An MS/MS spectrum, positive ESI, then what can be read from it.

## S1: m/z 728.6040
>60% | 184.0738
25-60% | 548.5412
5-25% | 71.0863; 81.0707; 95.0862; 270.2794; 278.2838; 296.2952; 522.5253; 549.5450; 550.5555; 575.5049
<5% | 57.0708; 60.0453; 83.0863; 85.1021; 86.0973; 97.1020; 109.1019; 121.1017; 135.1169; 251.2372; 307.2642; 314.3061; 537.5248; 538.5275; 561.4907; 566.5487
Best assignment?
Mass differences fit C6H12O6 to 548.5412. Fragments with one fitting formula: 95.0862 C7H11+, 81.0707 C6H9+, 71.0863 C5H11+. RT 1000 s.

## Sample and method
Sample origin: Theonella swinhoei
Acquired on: Q Exactive
Study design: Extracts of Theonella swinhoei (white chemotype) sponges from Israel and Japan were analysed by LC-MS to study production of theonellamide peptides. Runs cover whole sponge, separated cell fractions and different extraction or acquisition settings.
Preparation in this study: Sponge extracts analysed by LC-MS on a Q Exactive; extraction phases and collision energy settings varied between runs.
Extract: 2-phase extraction
Project: Theonella swinhoei (white chemotype)
Accession: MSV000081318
